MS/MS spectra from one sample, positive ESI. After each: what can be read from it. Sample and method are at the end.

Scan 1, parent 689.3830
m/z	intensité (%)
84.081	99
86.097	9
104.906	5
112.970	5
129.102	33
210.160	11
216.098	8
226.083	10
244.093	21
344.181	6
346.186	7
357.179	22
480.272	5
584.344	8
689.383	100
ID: By mass alone: 129.102 C6H13N2O+, 86.097 C5H12N+, 84.081 C5H10N+. Often a marker: 84.081 (lysine or pipecolate immonium); isomers are possible. Elutes at 0.8 min.

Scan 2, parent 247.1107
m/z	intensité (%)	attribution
86.097	21	C5H12N+
102.055	3
104.053	65	C4H10NS+
116.071	100	C5H10NO2+
118.086	12	C5H12NO2+
132.102	9	C6H14NO2+
182.081	4	C9H12NO3+ loss of CH7NS
199.108	10	C9H15N2O3+ loss of CH4S
201.123	21	C9H17N2O3+ loss of CH2S
247.109	21	C10H19N2O3S+ (precursor)
ID: [M+H]+ of C10H18N2O3S; a weak lead is Methionylproline, CSCCC(N)C(=O)N1CCCC1C(=O)O or something close to it. Likely class: Carboxylic acids and derivatives. Elutes at 0.9 min.
Possible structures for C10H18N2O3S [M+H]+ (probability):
- Methionylproline, CSCCC(N)C(=O)N1CCCC1C(=O)O (70%)
- other (30%)

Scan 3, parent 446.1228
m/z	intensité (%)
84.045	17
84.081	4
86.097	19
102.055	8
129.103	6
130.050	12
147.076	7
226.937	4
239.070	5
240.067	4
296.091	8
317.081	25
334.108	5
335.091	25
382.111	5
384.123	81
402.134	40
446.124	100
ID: Precursor loses CO2 to 402.134, C5H7NO3 to 317.081. Tentative formulas, best first: C17H24N3O9S+ (score 0.86, explains 96%). If right, neutral C17H23N3O9S, [M+H]+. If C17H24N3O9S+: peaks explained: 402.134 C16H24N3O7S+, 384.123 C16H22N3O6S+, 335.091 C12H19N2O7S+, 334.108 C12H20N3O6S+, 317.081 C12H17N2O6S+, 296.091 C9H18N3O6S+, 147.076 C5H11N2O3+, 130.050 C5H8NO3+, 129.103 C6H13N2O+, 102.055 C4H8NO2+, 86.097 C5H12N+, 84.081 C5H10N+, 84.045 C4H6NO+. Elutes at 1.0 min.

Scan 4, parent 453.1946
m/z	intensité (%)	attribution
110.071	2
116.071	2
152.031	3	C5H7NNaO3+
170.042	5	C5H9NNaO4+
177.063	2
195.074	7	C7H12N2NaO3+
207.074	4	C8H12N2NaO3+
225.082	3
225.101	2
278.112	2
324.117	34	C12H19N3NaO6+
336.117	4	C13H19N3NaO6+
354.128	60	C13H21N3NaO7+ loss of C5H9NO
423.185	15	C17H28N4NaO7+ loss of CH2O
453.195	100	C18H30N4NaO8+ (precursor)
ID: Likely formula C18H30N4O8 ([M+Na]+, ion C18H30N4NaO8+). Another ion of the same compound would help confirm this. Elutes at 1.1 min.

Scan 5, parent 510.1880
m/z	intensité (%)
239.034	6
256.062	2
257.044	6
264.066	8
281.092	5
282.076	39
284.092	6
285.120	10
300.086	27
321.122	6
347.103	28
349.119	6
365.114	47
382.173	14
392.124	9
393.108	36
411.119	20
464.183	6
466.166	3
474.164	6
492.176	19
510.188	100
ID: Precursor loses H2O to 492.176, CH2O2 to 464.183. Tentative formulas, best first: C26H28N3O8+ (score 0.50, explains 98%). If right, neutral C26H27N3O8, [M+H]+. If C26H28N3O8+: fragments: 492.176 C26H26N3O7+, 474.164 C26H24N3O6+, 464.183 C25H26N3O6+, 411.119 C21H19N2O7+, 393.108 C21H17N2O6+, 392.124 C21H18N3O5+, 365.114 C20H17N2O5+, 349.119 C20H17N2O4+, 347.103 C20H15N2O4+, 321.122 C19H17N2O3+, 300.086 C16H14NO5+, 284.092 C16H14NO4+, 282.076 C16H12NO4+, 281.092 C16H13N2O3+, 264.066 C16H10NO3+, 257.044 C14H9O5+. Elutes at 1.2 min.

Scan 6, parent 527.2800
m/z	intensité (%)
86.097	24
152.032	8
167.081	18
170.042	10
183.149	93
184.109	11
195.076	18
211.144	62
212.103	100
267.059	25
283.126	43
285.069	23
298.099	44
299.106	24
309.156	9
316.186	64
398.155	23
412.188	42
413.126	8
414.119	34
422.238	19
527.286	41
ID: By mass alone: 86.097 C5H12N+. Often a marker: 86.097 (leucine or isoleucine immonium); isomers are possible. Elutes at 1.4 min.

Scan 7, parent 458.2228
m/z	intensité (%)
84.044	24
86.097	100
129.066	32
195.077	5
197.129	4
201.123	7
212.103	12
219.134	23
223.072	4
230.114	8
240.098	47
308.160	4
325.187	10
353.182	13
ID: By mass alone: 129.066 C5H9N2O2+, 86.097 C5H12N+, 84.044 C4H6NO+. Often a marker: 86.097 (leucine or isoleucine immonium), 84.044 (glutamate or glutamine fragment); isomers are possible. Tentative formulas, best first: C19H32N5O8+ (score 0.09, explains 97%). Elutes at 1.4 min.

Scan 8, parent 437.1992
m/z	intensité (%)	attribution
120.081	100	C8H10N+
139.087	5	C7H11N2O+
157.097	51	C7H13N2O2+
167.082	44	C8H11N2O2+
185.092	58	C8H13N2O3+
195.075	4
207.113	45	C11H15N2O2+
209.104	4	C9H13N4O2+
235.107	25	C12H15N2O3+
237.122	6	C10H18N2NaO3+
253.118	33	C12H17N2O4+
304.200	21	C15H27N3NaO2+
314.149	28	C17H20N3O3+
314.184	4	C16H25N3NaO2+
322.140	8	C15H20N3O5+
324.116	15	C12H19N3NaO6+
332.161	8	C17H22N3O4+
332.196	6	C16H27N3NaO3+
340.151	4	C15H22N3O6+ loss of C3H8NNaO
350.205	18	C16H29N3NaO4+ loss of C2HNO3
419.228	6
437.198	22	C18H30N4NaO7+ (precursor)
ID: Tentative composition C18H30N4NaO7+. Another ion of the same compound would help confirm this. Elutes at 1.5 min.

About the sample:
Organisms in the study include: Pseudomonas, Bacillus
MS platform: Q Exactive
Sample metadata: time: 96 hours; medium: LB; strain: 1606
Title: Pseud Bac timecourse
Repository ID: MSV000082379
